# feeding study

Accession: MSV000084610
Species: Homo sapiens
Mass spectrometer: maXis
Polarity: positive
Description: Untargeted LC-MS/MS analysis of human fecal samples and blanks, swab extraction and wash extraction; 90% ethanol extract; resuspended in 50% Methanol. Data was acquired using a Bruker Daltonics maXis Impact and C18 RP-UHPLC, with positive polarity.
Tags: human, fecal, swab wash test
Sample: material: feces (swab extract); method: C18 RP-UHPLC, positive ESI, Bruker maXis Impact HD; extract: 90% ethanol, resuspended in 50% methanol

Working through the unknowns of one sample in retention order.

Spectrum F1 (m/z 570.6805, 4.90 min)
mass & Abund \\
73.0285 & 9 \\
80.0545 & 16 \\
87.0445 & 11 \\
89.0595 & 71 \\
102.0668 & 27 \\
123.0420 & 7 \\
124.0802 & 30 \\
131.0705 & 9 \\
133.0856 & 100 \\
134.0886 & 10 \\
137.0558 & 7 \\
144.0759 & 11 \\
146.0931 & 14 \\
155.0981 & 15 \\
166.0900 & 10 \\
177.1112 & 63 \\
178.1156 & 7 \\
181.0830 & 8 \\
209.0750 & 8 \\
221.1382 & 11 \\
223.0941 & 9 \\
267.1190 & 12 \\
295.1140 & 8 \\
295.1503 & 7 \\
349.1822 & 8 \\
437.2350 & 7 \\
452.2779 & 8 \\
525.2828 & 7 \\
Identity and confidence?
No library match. No formula scored well. Low-mass fragments fit 144.0759 C5H10N3O2+, 89.0595 C4H9O2+, 87.0445 C4H7O2+, 73.0285 C3H5O2+.

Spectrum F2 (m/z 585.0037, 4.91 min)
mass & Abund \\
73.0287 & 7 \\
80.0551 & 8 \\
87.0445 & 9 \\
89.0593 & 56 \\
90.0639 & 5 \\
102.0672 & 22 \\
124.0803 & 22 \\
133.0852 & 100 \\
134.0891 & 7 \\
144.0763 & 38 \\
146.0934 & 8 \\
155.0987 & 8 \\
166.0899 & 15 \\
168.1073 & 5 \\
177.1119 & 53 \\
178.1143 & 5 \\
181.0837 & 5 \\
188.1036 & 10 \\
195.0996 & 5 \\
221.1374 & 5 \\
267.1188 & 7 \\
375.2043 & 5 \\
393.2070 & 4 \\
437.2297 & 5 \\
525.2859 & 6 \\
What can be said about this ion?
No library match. No formula scored well. Low-mass fragments fit 144.0763 C5H10N3O2+, 89.0593 C4H9O2+, 87.0445 C4H7O2+, 73.0287 C3H5O2+.

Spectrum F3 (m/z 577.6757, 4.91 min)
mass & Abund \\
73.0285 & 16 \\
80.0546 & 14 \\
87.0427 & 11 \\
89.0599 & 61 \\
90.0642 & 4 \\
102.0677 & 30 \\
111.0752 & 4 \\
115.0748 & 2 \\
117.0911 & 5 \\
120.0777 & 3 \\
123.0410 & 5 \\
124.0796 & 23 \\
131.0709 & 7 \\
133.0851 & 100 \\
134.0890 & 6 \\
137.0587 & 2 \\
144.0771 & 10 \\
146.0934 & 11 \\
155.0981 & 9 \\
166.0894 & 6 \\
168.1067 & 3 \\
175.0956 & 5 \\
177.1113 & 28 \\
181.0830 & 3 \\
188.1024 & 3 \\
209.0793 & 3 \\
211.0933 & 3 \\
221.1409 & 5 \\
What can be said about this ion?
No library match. No formula scored well. Low-mass fragments fit 131.0709 C6H11O3+, 89.0599 C4H9O2+, 73.0285 C3H5O2+.

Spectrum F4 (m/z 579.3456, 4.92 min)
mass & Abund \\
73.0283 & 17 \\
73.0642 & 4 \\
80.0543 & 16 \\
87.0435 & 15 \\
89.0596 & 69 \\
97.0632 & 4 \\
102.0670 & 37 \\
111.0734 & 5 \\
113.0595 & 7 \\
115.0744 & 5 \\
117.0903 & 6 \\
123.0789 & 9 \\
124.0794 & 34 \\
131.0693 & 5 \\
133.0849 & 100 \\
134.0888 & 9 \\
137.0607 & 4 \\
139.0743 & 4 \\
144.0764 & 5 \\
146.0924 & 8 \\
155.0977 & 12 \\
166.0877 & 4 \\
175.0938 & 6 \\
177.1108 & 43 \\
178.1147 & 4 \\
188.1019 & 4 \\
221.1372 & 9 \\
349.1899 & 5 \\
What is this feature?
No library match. No formula scored well. Low-mass fragments fit 144.0764 C5H10N3O2+, 89.0596 C4H9O2+, 87.0435 C4H7O2+, 73.0283 C3H5O2+.

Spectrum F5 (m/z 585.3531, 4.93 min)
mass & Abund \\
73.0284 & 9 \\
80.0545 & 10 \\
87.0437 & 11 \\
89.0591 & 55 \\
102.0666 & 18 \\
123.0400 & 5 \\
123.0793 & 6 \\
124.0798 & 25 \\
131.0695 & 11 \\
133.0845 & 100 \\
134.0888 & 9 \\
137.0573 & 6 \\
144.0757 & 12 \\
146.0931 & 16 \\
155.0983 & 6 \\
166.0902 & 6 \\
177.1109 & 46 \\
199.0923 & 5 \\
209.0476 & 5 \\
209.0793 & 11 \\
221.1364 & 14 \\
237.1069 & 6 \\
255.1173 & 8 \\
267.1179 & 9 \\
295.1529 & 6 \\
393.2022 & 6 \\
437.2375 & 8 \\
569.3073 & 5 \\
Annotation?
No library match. No formula scored well. Low-mass fragments fit 144.0757 C5H10N3O2+, 89.0591 C4H9O2+, 87.0437 C4H7O2+, 73.0284 C3H5O2+.

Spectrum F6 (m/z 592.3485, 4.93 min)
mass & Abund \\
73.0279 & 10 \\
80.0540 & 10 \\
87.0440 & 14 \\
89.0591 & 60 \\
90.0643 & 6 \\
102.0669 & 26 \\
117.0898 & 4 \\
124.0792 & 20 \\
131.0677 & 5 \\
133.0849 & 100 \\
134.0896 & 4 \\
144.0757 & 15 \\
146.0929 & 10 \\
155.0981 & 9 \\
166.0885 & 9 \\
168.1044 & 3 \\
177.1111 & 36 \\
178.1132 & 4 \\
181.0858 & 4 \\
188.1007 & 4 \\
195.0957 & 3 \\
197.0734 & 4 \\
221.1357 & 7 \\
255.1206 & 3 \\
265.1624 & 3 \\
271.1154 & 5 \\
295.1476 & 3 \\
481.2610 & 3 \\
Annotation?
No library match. No formula scored well. Low-mass fragments fit 144.0757 C5H10N3O2+, 89.0591 C4H9O2+, 87.0440 C4H7O2+, 73.0279 C3H5O2+.

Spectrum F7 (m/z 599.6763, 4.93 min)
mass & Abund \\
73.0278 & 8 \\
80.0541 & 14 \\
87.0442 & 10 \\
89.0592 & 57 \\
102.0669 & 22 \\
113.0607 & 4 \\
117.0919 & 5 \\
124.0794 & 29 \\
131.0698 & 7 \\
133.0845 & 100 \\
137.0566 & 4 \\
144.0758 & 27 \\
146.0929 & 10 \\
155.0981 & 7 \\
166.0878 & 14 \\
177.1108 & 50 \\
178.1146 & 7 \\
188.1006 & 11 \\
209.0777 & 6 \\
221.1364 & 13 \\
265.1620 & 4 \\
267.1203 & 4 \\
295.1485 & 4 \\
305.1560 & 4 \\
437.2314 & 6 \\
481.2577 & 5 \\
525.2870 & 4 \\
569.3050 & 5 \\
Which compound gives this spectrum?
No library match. No formula scored well. Low-mass fragments fit 144.0758 C5H10N3O2+, 117.0919 C6H13O2+, 89.0592 C4H9O2+, 87.0442 C4H7O2+, 73.0278 C3H5O2+.

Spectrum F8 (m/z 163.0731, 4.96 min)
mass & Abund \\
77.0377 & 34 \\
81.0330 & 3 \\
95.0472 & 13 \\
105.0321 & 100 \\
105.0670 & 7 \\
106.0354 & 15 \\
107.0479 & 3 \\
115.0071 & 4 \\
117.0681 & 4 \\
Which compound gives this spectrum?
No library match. No formula scored well.

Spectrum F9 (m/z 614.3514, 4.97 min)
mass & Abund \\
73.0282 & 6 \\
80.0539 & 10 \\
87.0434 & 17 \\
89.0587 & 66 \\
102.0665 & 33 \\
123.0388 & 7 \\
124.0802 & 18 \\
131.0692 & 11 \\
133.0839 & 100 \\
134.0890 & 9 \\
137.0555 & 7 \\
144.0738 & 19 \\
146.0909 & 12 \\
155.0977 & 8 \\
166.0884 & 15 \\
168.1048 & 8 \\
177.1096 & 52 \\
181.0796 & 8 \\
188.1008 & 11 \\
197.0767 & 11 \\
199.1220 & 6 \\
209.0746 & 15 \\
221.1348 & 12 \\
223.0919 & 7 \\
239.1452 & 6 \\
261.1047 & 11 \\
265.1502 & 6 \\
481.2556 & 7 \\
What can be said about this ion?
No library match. No formula scored well. Low-mass fragments fit 89.0587 C4H9O2+, 87.0434 C4H7O2+, 73.0282 C3H5O2+.

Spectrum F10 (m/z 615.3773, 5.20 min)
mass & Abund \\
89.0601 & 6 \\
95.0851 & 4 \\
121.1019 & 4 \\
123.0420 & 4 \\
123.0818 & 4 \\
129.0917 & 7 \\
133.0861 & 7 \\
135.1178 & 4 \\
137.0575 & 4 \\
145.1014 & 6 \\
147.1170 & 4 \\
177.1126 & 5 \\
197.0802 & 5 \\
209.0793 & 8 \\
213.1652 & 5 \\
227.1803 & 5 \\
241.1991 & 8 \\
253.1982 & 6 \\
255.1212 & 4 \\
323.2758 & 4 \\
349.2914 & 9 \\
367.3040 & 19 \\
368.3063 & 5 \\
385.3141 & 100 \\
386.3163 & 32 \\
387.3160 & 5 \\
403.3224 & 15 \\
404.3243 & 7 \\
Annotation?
Ion C32H55O11+, likely [M+H]+ of C32H54O11; structure open.

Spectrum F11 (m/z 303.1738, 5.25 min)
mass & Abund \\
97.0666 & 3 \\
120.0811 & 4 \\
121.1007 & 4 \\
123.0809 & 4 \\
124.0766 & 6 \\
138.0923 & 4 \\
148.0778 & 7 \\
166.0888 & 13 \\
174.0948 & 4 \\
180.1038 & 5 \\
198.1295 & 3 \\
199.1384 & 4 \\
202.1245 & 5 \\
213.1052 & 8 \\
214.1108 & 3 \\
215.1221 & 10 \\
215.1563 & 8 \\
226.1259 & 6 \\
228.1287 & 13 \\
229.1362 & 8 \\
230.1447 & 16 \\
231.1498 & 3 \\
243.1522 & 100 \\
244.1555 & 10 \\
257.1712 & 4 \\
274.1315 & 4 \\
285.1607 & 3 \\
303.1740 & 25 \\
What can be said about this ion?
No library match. Candidate ion formulas, none certain: C14H27N2O3S+ 0.77; C15H28O4P+ 0.22. Top candidate: [M+H]+ of C14H26N2O3S. Under C14H27N2O3S+: main product ions: 243.1522 C12H23N2OS+, 229.1362 C11H21N2OS+, 226.1259 C12H20NOS+, 215.1563 C11H23N2S+, 215.1221 C10H19N2OS+, 213.1052 C10H17N2OS+, 174.0948 C8H16NOS+, 166.0888 C6H16NO2S+, 124.0766 C7H10NO+, 121.1007 C9H13+. Neutral losses: C2H4O2 to 243.1522.

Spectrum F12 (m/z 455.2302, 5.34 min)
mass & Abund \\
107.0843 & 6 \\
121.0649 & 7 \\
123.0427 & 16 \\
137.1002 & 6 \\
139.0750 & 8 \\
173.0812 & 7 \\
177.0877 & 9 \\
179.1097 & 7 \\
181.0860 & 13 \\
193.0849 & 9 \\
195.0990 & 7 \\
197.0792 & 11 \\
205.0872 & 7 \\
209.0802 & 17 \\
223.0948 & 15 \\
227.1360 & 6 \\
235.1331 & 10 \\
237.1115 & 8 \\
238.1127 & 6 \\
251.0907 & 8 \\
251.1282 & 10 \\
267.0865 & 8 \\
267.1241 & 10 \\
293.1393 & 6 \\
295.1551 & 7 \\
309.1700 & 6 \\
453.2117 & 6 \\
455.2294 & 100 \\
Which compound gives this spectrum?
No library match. Candidate ion formulas, none certain: C24H31N4O5+ 0.09. Neutral losses: C6H10O4 to 309.1700.

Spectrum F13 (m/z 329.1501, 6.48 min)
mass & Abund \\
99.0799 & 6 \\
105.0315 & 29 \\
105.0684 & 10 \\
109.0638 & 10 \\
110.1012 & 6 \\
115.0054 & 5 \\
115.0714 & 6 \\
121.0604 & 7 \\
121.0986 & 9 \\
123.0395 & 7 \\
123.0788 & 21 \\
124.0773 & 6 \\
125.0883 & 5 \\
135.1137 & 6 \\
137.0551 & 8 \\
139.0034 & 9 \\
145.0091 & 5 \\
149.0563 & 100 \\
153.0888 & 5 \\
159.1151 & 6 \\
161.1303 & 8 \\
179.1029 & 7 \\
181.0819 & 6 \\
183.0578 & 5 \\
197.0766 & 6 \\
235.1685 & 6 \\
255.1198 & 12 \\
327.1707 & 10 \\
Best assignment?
Best ion formula, uncertain: C18H21N2O4+.
Assigned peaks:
- 99.0799 C6H11O+
- 109.0638 C7H9O+
- 121.0604 C3H9N2O3+
- 123.0395 C2H7N2O4+
- 137.0551 C3H9N2O4+
- 149.0563 C4H9N2O4+
- 179.1029 C6H15N2O4+

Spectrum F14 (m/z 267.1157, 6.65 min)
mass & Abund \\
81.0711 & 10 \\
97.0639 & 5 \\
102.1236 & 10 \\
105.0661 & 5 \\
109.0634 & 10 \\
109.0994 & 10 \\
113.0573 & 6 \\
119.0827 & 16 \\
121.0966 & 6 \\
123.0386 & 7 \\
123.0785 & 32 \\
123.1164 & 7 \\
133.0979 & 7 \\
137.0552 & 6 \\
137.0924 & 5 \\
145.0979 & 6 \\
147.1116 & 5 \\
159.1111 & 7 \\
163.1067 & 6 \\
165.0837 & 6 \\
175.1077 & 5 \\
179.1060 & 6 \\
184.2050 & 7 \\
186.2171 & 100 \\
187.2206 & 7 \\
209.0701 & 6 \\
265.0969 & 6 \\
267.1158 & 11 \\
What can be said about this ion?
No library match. No formula scored well. Low-mass fragments fit 123.1164 C9H15+, 121.0966 C4H13N2O2+.

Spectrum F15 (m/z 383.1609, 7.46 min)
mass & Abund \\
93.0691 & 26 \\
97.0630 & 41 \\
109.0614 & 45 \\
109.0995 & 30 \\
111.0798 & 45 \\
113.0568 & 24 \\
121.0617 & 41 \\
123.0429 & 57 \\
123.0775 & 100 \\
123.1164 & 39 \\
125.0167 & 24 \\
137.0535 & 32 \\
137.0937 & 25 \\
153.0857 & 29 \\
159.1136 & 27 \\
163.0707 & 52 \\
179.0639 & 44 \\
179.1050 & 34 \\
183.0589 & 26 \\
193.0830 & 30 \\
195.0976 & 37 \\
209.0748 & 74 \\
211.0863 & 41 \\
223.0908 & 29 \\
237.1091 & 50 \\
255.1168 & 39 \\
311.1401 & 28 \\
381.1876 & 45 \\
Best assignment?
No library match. No formula scored well. Low-mass fragments fit 123.1164 C9H15+.

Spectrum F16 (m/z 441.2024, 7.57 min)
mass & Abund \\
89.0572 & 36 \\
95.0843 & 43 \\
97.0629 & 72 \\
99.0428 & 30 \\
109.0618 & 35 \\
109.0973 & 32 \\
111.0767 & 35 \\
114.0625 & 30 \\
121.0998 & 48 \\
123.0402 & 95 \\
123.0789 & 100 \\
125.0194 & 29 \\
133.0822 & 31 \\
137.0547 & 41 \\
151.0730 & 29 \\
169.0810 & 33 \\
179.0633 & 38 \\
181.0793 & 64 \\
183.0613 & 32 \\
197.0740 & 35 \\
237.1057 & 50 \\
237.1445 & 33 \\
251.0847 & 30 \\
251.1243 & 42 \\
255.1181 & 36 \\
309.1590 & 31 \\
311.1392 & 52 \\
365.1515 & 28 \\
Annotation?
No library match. No formula scored well. Neutral losses: C5H8O4 to 309.1590.

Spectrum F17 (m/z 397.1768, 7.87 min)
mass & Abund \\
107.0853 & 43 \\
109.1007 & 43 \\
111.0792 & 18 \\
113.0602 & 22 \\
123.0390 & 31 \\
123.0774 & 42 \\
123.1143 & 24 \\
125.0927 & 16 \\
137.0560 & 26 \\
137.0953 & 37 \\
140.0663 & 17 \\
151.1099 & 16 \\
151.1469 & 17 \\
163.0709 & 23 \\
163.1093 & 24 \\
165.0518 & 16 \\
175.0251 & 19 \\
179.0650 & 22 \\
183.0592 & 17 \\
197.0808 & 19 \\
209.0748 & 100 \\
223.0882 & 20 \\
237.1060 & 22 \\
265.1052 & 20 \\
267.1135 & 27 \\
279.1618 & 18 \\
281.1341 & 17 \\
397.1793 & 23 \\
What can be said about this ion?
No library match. No formula scored well. Low-mass fragments fit 113.0602 C6H9O2+, 109.1007 C8H13+, 107.0853 C8H11+.

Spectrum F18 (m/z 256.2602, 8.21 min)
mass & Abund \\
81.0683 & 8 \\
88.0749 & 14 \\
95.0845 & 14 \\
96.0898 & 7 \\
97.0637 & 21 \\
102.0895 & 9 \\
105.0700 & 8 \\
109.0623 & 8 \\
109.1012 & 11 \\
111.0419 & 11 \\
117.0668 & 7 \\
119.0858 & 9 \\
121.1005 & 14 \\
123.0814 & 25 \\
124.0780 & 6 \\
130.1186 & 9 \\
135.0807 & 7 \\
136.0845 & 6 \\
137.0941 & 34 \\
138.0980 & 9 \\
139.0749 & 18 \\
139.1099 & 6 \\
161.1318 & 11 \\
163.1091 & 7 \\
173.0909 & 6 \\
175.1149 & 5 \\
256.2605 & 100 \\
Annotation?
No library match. No formula scored well.

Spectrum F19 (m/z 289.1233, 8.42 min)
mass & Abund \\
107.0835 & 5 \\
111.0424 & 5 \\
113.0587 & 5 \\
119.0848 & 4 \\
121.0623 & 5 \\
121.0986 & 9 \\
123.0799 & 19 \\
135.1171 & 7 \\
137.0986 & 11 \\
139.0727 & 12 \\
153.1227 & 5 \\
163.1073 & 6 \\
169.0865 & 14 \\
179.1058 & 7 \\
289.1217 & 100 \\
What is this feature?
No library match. No formula scored well. Low-mass fragments fit 163.1073 C6H15N2O3+, 135.1171 C10H15+.
